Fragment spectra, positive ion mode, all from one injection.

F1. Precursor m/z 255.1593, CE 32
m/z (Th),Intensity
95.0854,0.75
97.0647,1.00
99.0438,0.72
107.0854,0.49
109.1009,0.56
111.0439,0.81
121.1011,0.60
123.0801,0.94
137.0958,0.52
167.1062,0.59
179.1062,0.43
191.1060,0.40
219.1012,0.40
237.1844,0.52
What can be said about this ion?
Ion C14H23O4+, likely [M+H]+ of C14H22O4; structure open. (p = 0.77) The spectrum may be mixed. Eluted at 12.3 min.
Annotated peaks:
  95.0854: C7H11+ (C7H12O4 lost)
  97.0647: C6H9O+ (C8H14O3 lost)
  99.0438: C5H7O2+ (C9H16O2 lost)
  107.0854: C8H11+ (C6H12O4 lost)
  109.1009: C8H13+ (C6H10O4 lost)
  111.0439: C6H7O2+ (C8H16O2 lost)
  137.0958: C9H13O+ (C5H10O3 lost)
  167.1062: C10H15O2+ (C4H8O2 lost)
  179.1062: C11H15O2+ (C3H8O2 lost)
  191.1060: C12H15O2+ (C2H8O2 lost)

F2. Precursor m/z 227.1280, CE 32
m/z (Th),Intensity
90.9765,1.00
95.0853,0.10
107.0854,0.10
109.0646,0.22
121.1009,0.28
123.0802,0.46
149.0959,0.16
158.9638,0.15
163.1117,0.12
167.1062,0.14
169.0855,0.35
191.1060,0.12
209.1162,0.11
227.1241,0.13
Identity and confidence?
Ion C12H19O4+, likely [M+H]+ of C12H18O4; structure open. (p = 0.84) The spectrum may be mixed. Eluted at 12.3 min.
Annotated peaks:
  95.0853: C7H11+ (C5H8O4 lost)
  107.0854: C8H11+ (C4H8O4 lost)
  109.0646: C7H9O+ (C5H10O3 lost)
  149.0959: C10H13O+ (C2H6O3 lost)
  163.1117: C11H15O+ (CH2O2 + H2O lost)
  167.1062: C10H15O2+ (C2H4O2 lost)
  169.0855: C9H13O3+ (C3H6O lost)
  191.1060: C12H15O2+ (2 H2O lost)
  209.1162: C12H17O3+ (H2O lost)

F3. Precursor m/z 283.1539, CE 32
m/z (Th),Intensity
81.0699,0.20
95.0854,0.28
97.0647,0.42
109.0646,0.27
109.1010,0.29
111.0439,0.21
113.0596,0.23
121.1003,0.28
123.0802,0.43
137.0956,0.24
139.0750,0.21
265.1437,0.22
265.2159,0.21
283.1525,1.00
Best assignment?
Ion C15H23O5+, likely [M+H]+ of C15H22O5; structure open. (p = 0.74) The spectrum may be mixed. Eluted at 12.5 min.
Annotated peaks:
  81.0699: C6H9+
  95.0854: C7H11+ (C8H12O5 lost)
  97.0647: C6H9O+ (C9H14O4 lost)
  109.0646: C7H9O+ (C8H14O4 lost)
  109.1010: C8H13+ (C7H10O5 lost)
  111.0439: C6H7O2+ (C9H16O3 lost)
  113.0596: C6H9O2+ (C9H14O3 lost)
  137.0956: C9H13O+ (C6H10O4 lost)
  139.0750: C8H11O2+ (C7H12O3 lost)
  265.1437: C15H21O4+ (H2O lost)
  283.1525: precursor
Ranked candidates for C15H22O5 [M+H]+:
  artemisinin, CC1CCC2C(C)C(=O)OC3OC4(C)CCC1C32OO4: 0.28
  CC(C=CC1(O)C2(C)COC1(C)CC(O)C2)=CC(=O)O: 0.09
  CC1CCC23OOC(C)(O2)C2OC3(C1)C(C)C(=O)C2C: 0.05
  none of these: 0.58

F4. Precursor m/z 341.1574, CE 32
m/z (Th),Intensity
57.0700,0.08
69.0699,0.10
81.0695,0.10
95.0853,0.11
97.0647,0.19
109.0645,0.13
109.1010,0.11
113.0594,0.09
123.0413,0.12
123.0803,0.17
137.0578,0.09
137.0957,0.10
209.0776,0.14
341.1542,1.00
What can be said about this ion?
Ion C15H26NaO7+, likely [M+Na]+ of C15H26O7; structure open. A better scan would help confirm this. (p = 0.72) The spectrum may be mixed. Eluted at 12.5 min.
Annotated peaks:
  57.0700: C4H9+
  69.0699: C5H9+
  81.0695: C6H9+
  95.0853: C7H11+
  97.0647: C6H9O+
  109.0645: C7H9O+
  109.1010: C8H13+
  113.0594: C6H9O2+
  123.0413: C5H8NaO2+
  137.0578: C6H10NaO2+
  137.0957: C9H13O+
  209.0776: C9H14NaO4+ (C6H12O3 lost)
  341.1542: precursor

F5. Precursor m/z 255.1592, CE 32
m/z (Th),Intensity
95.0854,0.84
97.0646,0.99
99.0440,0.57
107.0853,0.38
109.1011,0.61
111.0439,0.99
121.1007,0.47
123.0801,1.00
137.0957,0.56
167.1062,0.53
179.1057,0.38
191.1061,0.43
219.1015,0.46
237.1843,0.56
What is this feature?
Ion C14H23O4+, likely [M+H]+ of C14H22O4; structure open. (p = 0.78) The spectrum may be mixed. Eluted at 12.5 min.
Annotated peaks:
  95.0854: C7H11+ (C7H12O4 lost)
  97.0646: C6H9O+ (C8H14O3 lost)
  99.0440: C5H7O2+ (C9H16O2 lost)
  107.0853: C8H11+ (C6H12O4 lost)
  109.1011: C8H13+ (C6H10O4 lost)
  111.0439: C6H7O2+ (C8H16O2 lost)
  137.0957: C9H13O+ (C5H10O3 lost)
  167.1062: C10H15O2+ (C4H8O2 lost)
  179.1057: C11H15O2+ (C3H8O2 lost)
  191.1061: C12H15O2+ (C2H8O2 lost)

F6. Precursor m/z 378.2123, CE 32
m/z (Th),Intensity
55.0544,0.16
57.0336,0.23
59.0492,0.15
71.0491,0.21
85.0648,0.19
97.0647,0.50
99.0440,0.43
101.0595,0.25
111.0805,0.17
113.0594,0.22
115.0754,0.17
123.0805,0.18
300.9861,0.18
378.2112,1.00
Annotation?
Best ion formula, uncertain: C17H32NO8+. (p = 0.70). Eluted at 12.4 min.
Annotated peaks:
  55.0544: C4H7+
  57.0336: C3H5O+
  59.0492: C3H7O+
  71.0491: C4H7O+
  85.0648: C5H9O+
  97.0647: C6H9O+
  99.0440: C5H7O2+
  101.0595: C5H9O2+
  111.0805: C7H11O+
  113.0594: C6H9O2+
  115.0754: C6H11O2+
  378.2112: precursor

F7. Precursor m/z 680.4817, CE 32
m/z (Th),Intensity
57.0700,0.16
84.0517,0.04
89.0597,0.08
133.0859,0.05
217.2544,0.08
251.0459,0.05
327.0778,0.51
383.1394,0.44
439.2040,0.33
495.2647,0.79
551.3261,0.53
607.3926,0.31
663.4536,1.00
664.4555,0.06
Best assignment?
[M+NH4]+ of C42H63O4P; best candidate, uncertain: Tris(2,4-di-tert-butylphenyl)phosphate, CC(C)(C)c1ccc(OP(=O)(Oc2ccc(C(C)(C)C)cc2C(C)(C)C)Oc2ccc(C(C)(C)C)cc2C(C)(C)C)c(C(C)(C)C)c1. (p = 0.55). Eluted at 12.4 min.
Annotated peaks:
  57.0700: C4H9+
  251.0459: C12H12O4P+
  383.1394: C22H24O4P+
  439.2040: C26H32O4P+
  495.2647: C30H40O4P+ (C12H27N lost)
  551.3261: C34H48O4P+ (C8H19N lost)
  607.3926: C38H56O4P+ (C4H11N lost)
  663.4536: C42H64O4P+ (NH3 lost)
Ranked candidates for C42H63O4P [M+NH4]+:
  Tris(2,4-di-tert-butylphenyl)phosphate, CC(C)(C)c1ccc(OP(=O)(Oc2ccc(C(C)(C)C)cc2C(C)(C)C)Oc2ccc(C(C)(C)C)cc2C(C)(C)C)c(C(C)(C)C)c1: 0.55
  none of these: 0.45

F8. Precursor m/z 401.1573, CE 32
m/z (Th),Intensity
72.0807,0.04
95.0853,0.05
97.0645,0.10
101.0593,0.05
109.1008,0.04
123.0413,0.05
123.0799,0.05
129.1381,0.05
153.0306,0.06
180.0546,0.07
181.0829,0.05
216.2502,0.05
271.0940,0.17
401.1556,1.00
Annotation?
By mass alone: 129.1381 C7H17N2+, 109.1008 C8H13+, 95.0853 C7H11+, 72.0807 C4H10N+. Eluted at 12.3 min.

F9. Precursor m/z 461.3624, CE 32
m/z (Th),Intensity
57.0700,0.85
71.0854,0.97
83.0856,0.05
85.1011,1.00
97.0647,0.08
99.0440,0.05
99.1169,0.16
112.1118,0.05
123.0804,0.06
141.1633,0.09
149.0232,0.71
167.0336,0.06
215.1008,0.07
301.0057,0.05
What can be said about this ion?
[M+H]+ of C29H48O4; a weak lead is CC(C)CCCCCCCCOC(=O)c1ccccc1C(=O)OCCCCCCCC(C)C or something close to it. Class: Benzene and substituted derivatives. (p = 0.51). Eluted at 12.4 min.
Annotated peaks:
  57.0700: C4H9+
  71.0854: C5H11+
  83.0856: C6H11+
  85.1011: C6H13+
  97.0647: C6H9O+
  99.0440: C5H7O2+
  99.1169: C7H15+
  141.1633: C10H21+
  149.0232: C8H5O3+
  167.0336: C8H7O4+
Ranked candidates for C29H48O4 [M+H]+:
  CC(C)CCCCCCCCOC(=O)c1ccccc1C(=O)OCCCCCCCC(C)C: 0.09
  1-O-decyl 2-O-undecyl benzene-1,2-dicarboxylate, CCCCCCCCCCCOC(=O)c1ccccc1C(=O)OCCCCCCCCCC: 0.08
  CC(C)CCCCCCCCCCOC(=O)c1ccccc1C(=O)OCCCCCC(C)C: 0.05
  1-O-decyl 2-O-(9-methyldecyl) benzene-1,2-dicarboxylate, CCCCCCCCCCOC(=O)c1ccccc1C(=O)OCCCCCCCCC(C)C: 0.04
  2-O-(8-methylnonyl) 1-O-undecyl benzene-1,2-dicarboxylate, CCCCCCCCCCCOC(=O)c1ccccc1C(=O)OCCCCCCCC(C)C: 0.03
  none of these: 0.71

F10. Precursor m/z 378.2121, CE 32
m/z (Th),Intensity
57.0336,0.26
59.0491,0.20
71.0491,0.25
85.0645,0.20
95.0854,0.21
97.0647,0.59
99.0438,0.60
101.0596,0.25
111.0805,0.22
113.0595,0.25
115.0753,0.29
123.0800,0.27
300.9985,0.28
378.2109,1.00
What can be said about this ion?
Ion C17H32NO8+, likely [M+NH4]+ of C17H28O8; structure open. (p = 0.86). Eluted at 12.5 min.
Annotated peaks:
  57.0336: C3H5O+
  59.0491: C3H7O+
  71.0491: C4H7O+
  85.0645: C5H9O+
  95.0854: C7H11+
  97.0647: C6H9O+
  99.0438: C5H7O2+
  101.0596: C5H9O2+
  111.0805: C7H11O+
  113.0595: C6H9O2+
  115.0753: C6H11O2+
  378.2109: precursor

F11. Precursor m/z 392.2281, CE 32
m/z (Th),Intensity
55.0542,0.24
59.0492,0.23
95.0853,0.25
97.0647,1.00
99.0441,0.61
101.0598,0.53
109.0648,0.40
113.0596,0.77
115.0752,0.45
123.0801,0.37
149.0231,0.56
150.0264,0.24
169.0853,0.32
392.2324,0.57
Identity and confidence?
Tentative formulas, best first: C18H34NO8+ (score 0.76, explains 96%). If C18H34NO8+: assigned ions: 169.0853 C9H13O3+, 149.0231 C8H5O3+, 115.0752 C6H11O2+, 113.0596 C6H9O2+, 109.0648 C7H9O+, 101.0598 C5H9O2+, 99.0441 C5H7O2+, 97.0647 C6H9O+, 95.0853 C7H11+, 59.0492 C3H7O+, 55.0542 C4H7+. Eluted at 12.3 min.

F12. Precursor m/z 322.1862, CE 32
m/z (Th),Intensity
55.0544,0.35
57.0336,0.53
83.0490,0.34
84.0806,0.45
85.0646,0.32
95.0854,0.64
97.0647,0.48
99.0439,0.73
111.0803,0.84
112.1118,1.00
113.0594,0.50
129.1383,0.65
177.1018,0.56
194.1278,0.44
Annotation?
Best ion formula, uncertain: C14H28NO7+. (p = 0.90). Eluted at 12.2 min.
Annotated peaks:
  55.0544: C4H7+
  57.0336: C3H5O+
  83.0490: C5H7O+
  85.0646: C5H9O+
  95.0854: C7H11+
  97.0647: C6H9O+
  99.0439: C5H7O2+
  111.0803: C7H11O+
  113.0594: C6H9O2+

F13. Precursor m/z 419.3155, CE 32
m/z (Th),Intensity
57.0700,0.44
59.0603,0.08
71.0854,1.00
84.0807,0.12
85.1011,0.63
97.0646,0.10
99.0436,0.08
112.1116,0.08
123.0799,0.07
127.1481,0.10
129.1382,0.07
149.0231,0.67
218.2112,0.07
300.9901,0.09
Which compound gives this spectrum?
By mass alone: 129.1382 C7H17N2+, 127.1481 C9H19+, 112.1116 C7H14N+, 85.1011 C6H13+, 84.0807 C5H10N+, 71.0854 C5H11+, 59.0603 C2H7N2+, 57.0700 C4H9+. Eluted at 12.2 min.

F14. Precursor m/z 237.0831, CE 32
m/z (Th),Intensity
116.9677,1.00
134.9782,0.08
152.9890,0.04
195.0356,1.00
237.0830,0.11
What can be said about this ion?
Probably not a sample metabolite as such: calcium adduct ion, CaC8H21O3S+. (p = 0.93). Eluted at 12.1 min.

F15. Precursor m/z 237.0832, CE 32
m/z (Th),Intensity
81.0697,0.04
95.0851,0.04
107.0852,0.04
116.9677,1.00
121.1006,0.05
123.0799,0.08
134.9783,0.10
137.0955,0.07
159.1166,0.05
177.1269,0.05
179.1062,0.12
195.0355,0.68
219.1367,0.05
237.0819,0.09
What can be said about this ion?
Probably not a sample metabolite as such: calcium adduct ion, CaC8H21O3S+. A better scan would help confirm this. (p = 0.91) The spectrum may be mixed. Eluted at 12.4 min.

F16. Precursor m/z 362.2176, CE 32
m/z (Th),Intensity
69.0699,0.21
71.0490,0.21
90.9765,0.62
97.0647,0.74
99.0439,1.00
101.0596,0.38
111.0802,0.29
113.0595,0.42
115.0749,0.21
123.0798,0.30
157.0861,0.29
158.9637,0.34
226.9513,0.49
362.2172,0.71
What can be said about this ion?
Ion C17H32NO7+, likely [M+NH4]+ of C17H28O7; structure open. (p = 0.90). Eluted at 12.2 min.
Annotated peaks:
  69.0699: C5H9+
  71.0490: C4H7O+
  97.0647: C6H9O+
  99.0439: C5H7O2+
  101.0596: C5H9O2+
  111.0802: C7H11O+
  113.0595: C6H9O2+
  115.0749: C6H11O2+
  157.0861: C8H13O3+
  362.2172: precursor

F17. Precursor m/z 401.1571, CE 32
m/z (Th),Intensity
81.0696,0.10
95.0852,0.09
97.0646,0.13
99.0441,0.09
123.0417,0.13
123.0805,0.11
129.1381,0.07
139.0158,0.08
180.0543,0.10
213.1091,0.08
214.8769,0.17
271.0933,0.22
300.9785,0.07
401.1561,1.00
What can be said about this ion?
Best ion formula, uncertain: C20H26NaO7+. (p = 0.55). Eluted at 12.5 min.
Annotated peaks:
  81.0696: C6H9+
  95.0852: C7H11+
  97.0646: C6H9O+
  99.0441: C5H7O2+
  123.0417: C5H8NaO2+
  180.0543: C11H9NaO+•
  213.1091: C9H18NaO4+ (C11H8O3 lost)
  271.0933: C14H16NaO4+ (C6H10O3 lost)
  401.1561: precursor

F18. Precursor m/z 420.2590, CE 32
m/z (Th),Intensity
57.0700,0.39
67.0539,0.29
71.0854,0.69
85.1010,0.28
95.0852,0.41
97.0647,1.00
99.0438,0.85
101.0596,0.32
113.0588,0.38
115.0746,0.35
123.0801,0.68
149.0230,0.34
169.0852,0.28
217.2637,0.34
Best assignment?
Best ion formula, uncertain: C20H38NO8+. (p = 0.87). Eluted at 12.5 min.
Annotated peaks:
  57.0700: C4H9+
  67.0539: C5H7+
  71.0854: C5H11+
  85.1010: C6H13+
  95.0852: C7H11+
  97.0647: C6H9O+
  99.0438: C5H7O2+
  101.0596: C5H9O2+
  113.0588: C6H9O2+
  115.0746: C6H11O2+
  149.0230: C8H5O3+
  169.0852: C9H13O3+

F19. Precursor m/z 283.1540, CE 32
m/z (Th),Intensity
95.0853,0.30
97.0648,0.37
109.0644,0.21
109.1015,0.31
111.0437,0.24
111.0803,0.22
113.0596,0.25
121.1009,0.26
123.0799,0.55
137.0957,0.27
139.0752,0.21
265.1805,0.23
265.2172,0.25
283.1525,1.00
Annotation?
Ion C15H23O5+, likely [M+H]+ of C15H22O5; structure open. (p = 0.85) The spectrum may be mixed. Eluted at 12.3 min.
Annotated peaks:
  95.0853: C7H11+ (C8H12O5 lost)
  97.0648: C6H9O+ (C9H14O4 lost)
  109.0644: C7H9O+ (C8H14O4 lost)
  109.1015: C8H13+ (C7H10O5 lost)
  111.0437: C6H7O2+ (C9H16O3 lost)
  111.0803: C7H11O+ (C8H12O4 lost)
  113.0596: C6H9O2+ (C9H14O3 lost)
  137.0957: C9H13O+ (C6H10O4 lost)
  139.0752: C8H11O2+ (C7H12O3 lost)
  283.1525: precursor
Ranked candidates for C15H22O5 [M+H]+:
  artemisinin, CC1CCC2C(C)C(=O)OC3OC4(C)CCC1C32OO4: 0.48
  CC(C=CC1(O)C2(C)COC1(C)CC(O)C2)=CC(=O)O: 0.08
  3,4-dimethyl-5-carboxyethyl-2-furanhexanoic acid, Cc1c(CCCCCC(=O)O)oc(CCC(=O)O)c1C: 0.05
  2,3,4-tris[(E)-prop-1-enoxy]-6,8-dioxabicyclo[3.2.1]octane, CC=COC1C2COC(O2)C(OC=CC)C1OC=CC: 0.04
  none of these: 0.35

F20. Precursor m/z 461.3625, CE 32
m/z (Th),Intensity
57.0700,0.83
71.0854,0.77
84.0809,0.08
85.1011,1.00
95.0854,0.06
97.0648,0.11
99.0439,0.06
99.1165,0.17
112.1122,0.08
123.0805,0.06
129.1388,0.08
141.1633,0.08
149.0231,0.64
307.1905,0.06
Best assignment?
[M+H]+ of C29H48O4; a weak lead is CC(C)CCCCCCCCOC(=O)c1ccccc1C(=O)OCCCCCCCC(C)C or something close to it. (p = 0.51). Eluted at 12.2 min.
Annotated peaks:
  57.0700: C4H9+
  71.0854: C5H11+
  85.1011: C6H13+
  95.0854: C7H11+
  97.0648: C6H9O+
  99.0439: C5H7O2+
  99.1165: C7H15+
  141.1633: C10H21+
  149.0231: C8H5O3+
  307.1905: C18H27O4+ (C11H22 lost)
Ranked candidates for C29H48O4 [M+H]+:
  CC(C)CCCCCCCCOC(=O)c1ccccc1C(=O)OCCCCCCCC(C)C: 0.09
  1-O-decyl 2-O-undecyl benzene-1,2-dicarboxylate, CCCCCCCCCCCOC(=O)c1ccccc1C(=O)OCCCCCCCCCC: 0.08
  CC(C)CCCCCCCCCCOC(=O)c1ccccc1C(=O)OCCCCCC(C)C: 0.05
  1-O-decyl 2-O-(9-methyldecyl) benzene-1,2-dicarboxylate, CCCCCCCCCCOC(=O)c1ccccc1C(=O)OCCCCCCCCC(C)C: 0.04
  2-O-(8-methylnonyl) 1-O-undecyl benzene-1,2-dicarboxylate, CCCCCCCCCCCOC(=O)c1ccccc1C(=O)OCCCCCCCC(C)C: 0.03
  none of these: 0.71

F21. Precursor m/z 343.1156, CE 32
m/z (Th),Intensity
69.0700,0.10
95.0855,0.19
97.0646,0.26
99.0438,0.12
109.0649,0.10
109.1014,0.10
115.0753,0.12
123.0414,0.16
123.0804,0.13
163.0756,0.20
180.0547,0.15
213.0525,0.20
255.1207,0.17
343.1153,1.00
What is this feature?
Ion C14H24KO7+, likely [M+K]+ of C14H24O7; structure open. This ion alone may not settle the call. (p = 0.71) The spectrum may be mixed. Eluted at 12.3 min.
Annotated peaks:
  69.0700: C5H9+
  95.0855: C7H11+
  97.0646: C6H9O+
  99.0438: C5H7O2+
  109.0649: C7H9O+
  109.1014: C8H13+
  115.0753: C6H11O2+
  163.0756: C10H11O2+ (C4H13KO5 lost)
  213.0525: C8H14KO4+ (C6H10O3 lost)
  255.1207: C13H19O5+ (CH5KO2 lost)
  343.1153: precursor

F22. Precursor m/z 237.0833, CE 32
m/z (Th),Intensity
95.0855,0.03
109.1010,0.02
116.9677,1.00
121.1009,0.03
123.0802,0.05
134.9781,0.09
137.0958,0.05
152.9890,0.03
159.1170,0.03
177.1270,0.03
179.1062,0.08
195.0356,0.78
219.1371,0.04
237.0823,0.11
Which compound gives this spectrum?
Probably not a sample metabolite as such: calcium adduct ion, CaC8H21O3S+. (p = 0.93). Eluted at 12.3 min.

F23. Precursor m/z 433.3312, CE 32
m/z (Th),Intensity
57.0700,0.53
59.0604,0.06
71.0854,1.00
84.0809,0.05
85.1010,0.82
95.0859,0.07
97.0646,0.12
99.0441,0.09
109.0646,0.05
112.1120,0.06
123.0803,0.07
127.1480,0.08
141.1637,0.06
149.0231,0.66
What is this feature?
[M+H]+ of C27H44O4; a weak lead is CCCCCCCCCCOC(=O)c1ccccc1C(=O)OCCC(C)CC(C)(C)C or something close to it. Class: Benzene and substituted derivatives. (p = 0.52). Eluted at 12.3 min.
Annotated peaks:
  57.0700: C4H9+
  71.0854: C5H11+
  85.1010: C6H13+
  95.0859: C7H11+
  97.0646: C6H9O+
  99.0441: C5H7O2+
  109.0646: C7H9O+
  127.1480: C9H19+
  141.1637: C10H21+
  149.0231: C8H5O3+

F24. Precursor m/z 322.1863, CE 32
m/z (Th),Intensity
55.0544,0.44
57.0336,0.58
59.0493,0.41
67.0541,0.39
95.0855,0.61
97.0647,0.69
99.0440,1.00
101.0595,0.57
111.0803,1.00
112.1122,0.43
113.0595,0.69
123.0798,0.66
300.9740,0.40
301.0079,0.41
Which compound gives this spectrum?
Best ion formula, uncertain: C14H28NO7+. (p = 0.90). Eluted at 12.4 min.
Annotated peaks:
  55.0544: C4H7+
  57.0336: C3H5O+
  59.0493: C3H7O+
  67.0541: C5H7+
  95.0855: C7H11+
  97.0647: C6H9O+
  99.0440: C5H7O2+
  101.0595: C5H9O2+
  111.0803: C7H11O+
  113.0595: C6H9O2+

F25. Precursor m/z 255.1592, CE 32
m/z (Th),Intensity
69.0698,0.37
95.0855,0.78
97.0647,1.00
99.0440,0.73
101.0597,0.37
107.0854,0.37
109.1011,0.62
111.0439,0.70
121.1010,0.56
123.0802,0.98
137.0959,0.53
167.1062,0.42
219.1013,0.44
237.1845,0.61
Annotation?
Ion C14H23O4+, likely [M+H]+ of C14H22O4; structure open. (p = 0.77) The spectrum may be mixed. Eluted at 12.1 min.
Annotated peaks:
  69.0698: C5H9+ (C9H14O4 lost)
  95.0855: C7H11+ (C7H12O4 lost)
  97.0647: C6H9O+ (C8H14O3 lost)
  99.0440: C5H7O2+ (C9H16O2 lost)
  101.0597: C5H9O2+ (C9H14O2 lost)
  107.0854: C8H11+ (C6H12O4 lost)
  109.1011: C8H13+ (C6H10O4 lost)
  111.0439: C6H7O2+ (C8H16O2 lost)
  137.0959: C9H13O+ (C5H10O3 lost)
  167.1062: C10H15O2+ (C4H8O2 lost)

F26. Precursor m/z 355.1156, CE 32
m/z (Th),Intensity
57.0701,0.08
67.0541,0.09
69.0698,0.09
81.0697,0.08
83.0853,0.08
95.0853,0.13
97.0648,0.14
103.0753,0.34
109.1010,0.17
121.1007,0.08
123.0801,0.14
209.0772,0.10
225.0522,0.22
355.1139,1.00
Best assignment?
By mass alone: 109.1010 C8H13+, 95.0853 C7H11+, 83.0853 C6H11+, 81.0697 C6H9+, 69.0698 C5H9+, 67.0541 C5H7+, 57.0701 C4H9+. Eluted at 12.3 min.

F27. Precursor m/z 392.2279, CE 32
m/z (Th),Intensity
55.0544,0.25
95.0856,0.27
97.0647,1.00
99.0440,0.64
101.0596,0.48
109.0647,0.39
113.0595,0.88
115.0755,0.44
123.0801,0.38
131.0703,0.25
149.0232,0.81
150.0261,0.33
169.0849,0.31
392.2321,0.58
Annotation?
Tentative formulas, best first: C22H34NO3S+ (score 0.09, explains 95%). By mass alone: 131.0703 C6H11O3+, 115.0755 C6H11O2+, 95.0856 C7H11+, 55.0544 C4H7+. Eluted at 12.2 min.

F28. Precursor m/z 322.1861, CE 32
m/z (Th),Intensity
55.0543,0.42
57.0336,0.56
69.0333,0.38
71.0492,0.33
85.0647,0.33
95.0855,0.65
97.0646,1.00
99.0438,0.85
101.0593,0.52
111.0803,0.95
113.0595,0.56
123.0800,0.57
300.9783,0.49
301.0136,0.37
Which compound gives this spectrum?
Best ion formula, uncertain: C14H28NO7+. (p = 0.90). Eluted at 12.5 min.
Annotated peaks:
  55.0543: C4H7+
  57.0336: C3H5O+
  69.0333: C4H5O+
  71.0492: C4H7O+
  85.0647: C5H9O+
  95.0855: C7H11+
  97.0646: C6H9O+
  99.0438: C5H7O2+
  101.0593: C5H9O2+
  111.0803: C7H11O+
  113.0595: C6H9O2+

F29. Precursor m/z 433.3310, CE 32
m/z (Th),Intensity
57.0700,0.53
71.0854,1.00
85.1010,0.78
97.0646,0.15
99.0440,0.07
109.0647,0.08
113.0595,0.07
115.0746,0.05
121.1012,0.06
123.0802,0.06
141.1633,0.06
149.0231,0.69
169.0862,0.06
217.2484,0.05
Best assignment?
Ion C27H45O4+, likely [M+H]+ of C27H44O4; structure open. (p = 0.89). Eluted at 12.4 min.
Annotated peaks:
  57.0700: C4H9+
  71.0854: C5H11+
  85.1010: C6H13+
  97.0646: C6H9O+
  99.0440: C5H7O2+
  109.0647: C7H9O+
  113.0595: C6H9O2+
  115.0746: C6H11O2+
  141.1633: C10H21+
  149.0231: C8H5O3+
  169.0862: C9H13O3+
Ranked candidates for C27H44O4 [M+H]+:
  CC(C)CCCCCCCOC(=O)c1ccccc1C(=O)OCCCCCCC(C)C: 0.14
  2-O-decyl 1-O-nonyl benzene-1,2-dicarboxylate, CCCCCCCCCCOC(=O)c1ccccc1C(=O)OCCCCCCCCC: 0.09
  none of these: 0.77

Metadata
Species: Mus musculus
Instrument: Thermo Q Exactive HF hybrid Orbitrap
Material: liver
Medium: standard chow diet
Title: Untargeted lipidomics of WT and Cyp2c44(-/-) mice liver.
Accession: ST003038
